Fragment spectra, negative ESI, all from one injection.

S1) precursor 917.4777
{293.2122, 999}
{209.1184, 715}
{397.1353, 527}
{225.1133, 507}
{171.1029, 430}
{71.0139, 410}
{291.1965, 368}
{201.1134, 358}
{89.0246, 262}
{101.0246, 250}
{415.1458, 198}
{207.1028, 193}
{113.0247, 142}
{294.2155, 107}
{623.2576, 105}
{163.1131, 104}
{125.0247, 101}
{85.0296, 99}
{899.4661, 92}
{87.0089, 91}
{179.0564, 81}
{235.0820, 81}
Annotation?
By mass alone: 171.1029 C9H15O3-, 163.1131 C11H15O-, 125.0247 C6H5O3-, 113.0247 C5H5O3-, 101.0246 C4H5O3-, 89.0246 C3H5O3-, 87.0089 C3H3O3-, 85.0296 C4H5O2-, 71.0139 C3H3O2-. Commonly read as 89.0246 (lactate), though other structures fit. Formula: undetermined. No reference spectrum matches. CE 27.5.

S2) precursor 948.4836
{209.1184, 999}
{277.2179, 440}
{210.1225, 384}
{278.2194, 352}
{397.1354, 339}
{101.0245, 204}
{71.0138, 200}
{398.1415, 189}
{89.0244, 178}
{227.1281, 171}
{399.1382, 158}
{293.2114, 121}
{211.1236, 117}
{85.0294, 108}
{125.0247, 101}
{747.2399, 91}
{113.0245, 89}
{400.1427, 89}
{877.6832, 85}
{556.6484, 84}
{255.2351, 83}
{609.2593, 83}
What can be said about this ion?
By mass alone: 125.0247 C6H5O3-, 113.0245 C5H5O3-, 101.0245 C4H5O3-, 89.0244 C3H5O3-, 85.0294 C4H5O2-, 71.0138 C3H3O2-. Commonly read as 89.0244 (lactate), though other structures fit. Formula: undetermined. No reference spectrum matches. CE 27.5.

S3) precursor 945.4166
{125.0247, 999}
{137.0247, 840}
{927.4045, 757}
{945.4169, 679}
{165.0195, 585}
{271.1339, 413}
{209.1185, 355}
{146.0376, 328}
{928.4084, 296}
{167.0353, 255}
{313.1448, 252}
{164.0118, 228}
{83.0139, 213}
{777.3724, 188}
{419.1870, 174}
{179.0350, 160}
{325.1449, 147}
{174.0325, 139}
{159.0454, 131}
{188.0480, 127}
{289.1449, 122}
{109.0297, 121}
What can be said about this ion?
By mass alone: 125.0247 C6H5O3-, 109.0297 C6H5O2-, 83.0139 C4H3O2-. Formula: undetermined. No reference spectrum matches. CE 27.5.

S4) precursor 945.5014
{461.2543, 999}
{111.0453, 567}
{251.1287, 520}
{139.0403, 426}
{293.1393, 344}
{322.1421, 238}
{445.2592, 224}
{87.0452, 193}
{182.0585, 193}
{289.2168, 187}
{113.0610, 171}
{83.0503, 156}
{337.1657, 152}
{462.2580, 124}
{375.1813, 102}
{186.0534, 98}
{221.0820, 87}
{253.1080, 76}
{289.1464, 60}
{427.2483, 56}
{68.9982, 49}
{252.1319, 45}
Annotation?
By mass alone: 139.0403 C7H7O3-, 113.0610 C6H9O2-, 111.0453 C6H7O2-, 87.0452 C4H7O2-, 83.0503 C5H7O-. Formula: undetermined. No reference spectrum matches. CE 27.5.

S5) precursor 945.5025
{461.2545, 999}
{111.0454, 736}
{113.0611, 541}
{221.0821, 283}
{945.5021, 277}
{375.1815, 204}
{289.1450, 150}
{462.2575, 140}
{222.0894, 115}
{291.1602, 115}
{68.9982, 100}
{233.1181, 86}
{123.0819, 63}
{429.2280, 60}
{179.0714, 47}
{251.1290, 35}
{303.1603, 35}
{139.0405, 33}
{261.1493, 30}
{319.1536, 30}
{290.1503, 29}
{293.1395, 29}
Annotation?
By mass alone: 123.0819 C8H11O-, 113.0611 C6H9O2-, 111.0454 C6H7O2-. Formula: undetermined. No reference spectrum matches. CE 27.5.

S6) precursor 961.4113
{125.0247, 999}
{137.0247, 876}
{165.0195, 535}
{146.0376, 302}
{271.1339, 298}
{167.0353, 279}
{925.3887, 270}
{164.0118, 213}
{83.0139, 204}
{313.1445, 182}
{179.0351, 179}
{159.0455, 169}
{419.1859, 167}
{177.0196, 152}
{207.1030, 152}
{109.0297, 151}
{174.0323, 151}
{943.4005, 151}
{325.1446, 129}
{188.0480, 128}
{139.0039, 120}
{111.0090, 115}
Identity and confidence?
Precursor loses H2O to 943.4005. By mass alone: 125.0247 C6H5O3-, 111.0090 C5H3O3-, 109.0297 C6H5O2-, 83.0139 C4H3O2-. Formula: undetermined. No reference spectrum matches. CE 27.5.

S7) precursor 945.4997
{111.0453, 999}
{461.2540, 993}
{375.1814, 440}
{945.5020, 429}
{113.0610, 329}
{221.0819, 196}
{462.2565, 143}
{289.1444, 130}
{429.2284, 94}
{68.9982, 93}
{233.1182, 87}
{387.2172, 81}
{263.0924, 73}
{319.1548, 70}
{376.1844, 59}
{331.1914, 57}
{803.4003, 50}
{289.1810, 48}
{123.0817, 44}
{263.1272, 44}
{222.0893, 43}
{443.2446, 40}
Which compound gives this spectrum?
By mass alone: 113.0610 C6H9O2-, 111.0453 C6H7O2-. Formula: undetermined. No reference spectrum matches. CE 27.5.

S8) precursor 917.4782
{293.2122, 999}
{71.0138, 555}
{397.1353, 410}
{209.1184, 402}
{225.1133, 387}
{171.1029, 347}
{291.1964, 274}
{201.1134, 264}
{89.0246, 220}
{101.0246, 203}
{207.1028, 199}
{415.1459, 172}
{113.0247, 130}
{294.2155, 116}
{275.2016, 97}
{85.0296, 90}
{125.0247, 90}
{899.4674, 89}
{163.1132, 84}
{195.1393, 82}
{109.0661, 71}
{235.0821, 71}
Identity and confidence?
By mass alone: 171.1029 C9H15O3-, 163.1132 C11H15O-, 125.0247 C6H5O3-, 113.0247 C5H5O3-, 109.0661 C7H9O-, 101.0246 C4H5O3-, 89.0246 C3H5O3-, 85.0296 C4H5O2-, 71.0138 C3H3O2-. Commonly read as 89.0246 (lactate), though other structures fit. Formula: undetermined. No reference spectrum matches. CE 27.5.

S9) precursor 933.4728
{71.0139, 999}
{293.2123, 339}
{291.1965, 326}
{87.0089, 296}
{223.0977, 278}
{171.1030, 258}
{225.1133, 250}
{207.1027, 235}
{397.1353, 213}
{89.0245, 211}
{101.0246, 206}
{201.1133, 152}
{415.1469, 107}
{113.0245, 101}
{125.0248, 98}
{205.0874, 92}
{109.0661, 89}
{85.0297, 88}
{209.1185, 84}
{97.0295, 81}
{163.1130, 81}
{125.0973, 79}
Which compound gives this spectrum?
Best ion formula, uncertain: C45H73O20-. (p = 0.81). CE 27.5.
Peaks:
  71.0139 C3H3O2-
  85.0297 C4H5O2-
  87.0089 C3H3O3-
  89.0245 C3H5O3-
  97.0295 C5H5O2-
  101.0246 C4H5O3-
  109.0661 C7H9O-
  113.0245 C5H5O3-
  125.0248 C6H5O3-
  125.0973 C8H13O-
  163.1130 C11H15O-
  171.1030 C9H15O3-
  201.1133 C10H17O4-
  205.0874 C12H13O3-
  207.1027 C12H15O3-
  209.1185 C12H17O3-
  223.0977 C12H15O4-
  225.1133 C12H17O4-
  291.1965 C18H27O3-
  293.2123 C18H29O3-
  397.1353 C15H25O12-
  415.1469 C15H27O13-

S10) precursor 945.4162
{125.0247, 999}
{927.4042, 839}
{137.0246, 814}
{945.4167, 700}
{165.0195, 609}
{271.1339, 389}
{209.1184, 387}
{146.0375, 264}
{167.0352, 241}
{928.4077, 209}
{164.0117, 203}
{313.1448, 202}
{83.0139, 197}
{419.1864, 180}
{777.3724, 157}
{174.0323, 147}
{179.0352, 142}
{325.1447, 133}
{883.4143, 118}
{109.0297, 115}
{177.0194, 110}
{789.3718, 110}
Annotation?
By mass alone: 125.0247 C6H5O3-, 109.0297 C6H5O2-, 83.0139 C4H3O2-. Formula: undetermined. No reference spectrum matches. CE 27.5.

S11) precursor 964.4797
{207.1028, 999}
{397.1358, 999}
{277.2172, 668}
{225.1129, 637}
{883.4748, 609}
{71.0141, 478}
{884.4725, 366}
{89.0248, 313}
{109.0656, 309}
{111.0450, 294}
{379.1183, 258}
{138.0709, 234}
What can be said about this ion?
By mass alone: 111.0450 C6H7O2-, 89.0248 C3H5O3-, 71.0141 C3H3O2-. Commonly read as 89.0248 (lactate), though other structures fit. Formula: undetermined. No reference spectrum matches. CE 27.5.

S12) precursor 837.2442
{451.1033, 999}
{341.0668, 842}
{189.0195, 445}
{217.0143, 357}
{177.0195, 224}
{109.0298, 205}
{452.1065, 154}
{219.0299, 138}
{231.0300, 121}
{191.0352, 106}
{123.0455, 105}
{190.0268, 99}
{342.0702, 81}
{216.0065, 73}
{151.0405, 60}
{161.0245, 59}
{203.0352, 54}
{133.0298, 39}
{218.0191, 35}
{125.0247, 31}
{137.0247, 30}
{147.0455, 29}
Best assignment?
By mass alone: 123.0455 C7H7O2-, 109.0298 C6H5O2-. Formula: undetermined. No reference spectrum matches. CE 27.5.

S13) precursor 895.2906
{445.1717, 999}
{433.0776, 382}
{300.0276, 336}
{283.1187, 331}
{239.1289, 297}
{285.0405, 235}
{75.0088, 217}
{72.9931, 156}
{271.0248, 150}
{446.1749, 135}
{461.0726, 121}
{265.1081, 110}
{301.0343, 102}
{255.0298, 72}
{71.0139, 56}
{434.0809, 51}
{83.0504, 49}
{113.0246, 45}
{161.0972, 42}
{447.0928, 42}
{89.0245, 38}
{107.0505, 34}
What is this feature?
By mass alone: 75.0088 C2H3O3-, 72.9931 C2HO3-, 71.0139 C3H3O2-. Formula: undetermined. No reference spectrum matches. CE 27.5.

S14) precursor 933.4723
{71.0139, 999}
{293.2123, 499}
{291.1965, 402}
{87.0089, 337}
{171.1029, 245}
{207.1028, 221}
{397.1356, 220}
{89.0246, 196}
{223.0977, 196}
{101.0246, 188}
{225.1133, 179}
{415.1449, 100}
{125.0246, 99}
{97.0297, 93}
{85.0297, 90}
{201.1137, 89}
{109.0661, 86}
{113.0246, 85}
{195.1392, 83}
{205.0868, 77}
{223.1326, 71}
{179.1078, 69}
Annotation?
Best ion formula, uncertain: C45H73O20-. (p = 0.81). CE 27.5.
Peaks:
  71.0139 C3H3O2-
  85.0297 C4H5O2-
  87.0089 C3H3O3-
  89.0246 C3H5O3-
  97.0297 C5H5O2-
  101.0246 C4H5O3-
  109.0661 C7H9O-
  113.0246 C5H5O3-
  125.0246 C6H5O3-
  171.1029 C9H15O3-
  179.1078 C11H15O2-
  195.1392 C12H19O2-
  201.1137 C10H17O4-
  205.0868 C12H13O3-
  207.1028 C12H15O3-
  223.0977 C12H15O4-
  225.1133 C12H17O4-
  291.1965 C18H27O3-
  293.2123 C18H29O3-
  397.1356 C15H25O12-
  415.1449 C15H27O13-

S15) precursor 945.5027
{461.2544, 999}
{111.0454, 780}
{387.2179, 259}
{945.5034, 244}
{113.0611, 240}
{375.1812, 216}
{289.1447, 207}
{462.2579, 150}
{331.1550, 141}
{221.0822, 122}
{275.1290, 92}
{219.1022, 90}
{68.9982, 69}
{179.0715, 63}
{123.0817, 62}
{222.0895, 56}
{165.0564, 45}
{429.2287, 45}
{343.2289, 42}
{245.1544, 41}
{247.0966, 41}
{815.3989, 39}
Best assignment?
By mass alone: 123.0817 C8H11O-, 113.0611 C6H9O2-, 111.0454 C6H7O2-. Formula: undetermined. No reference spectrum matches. CE 27.5.

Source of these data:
Study organism: Hypericum longistylum
Mass spectrometer: Q Exactive
Dataset: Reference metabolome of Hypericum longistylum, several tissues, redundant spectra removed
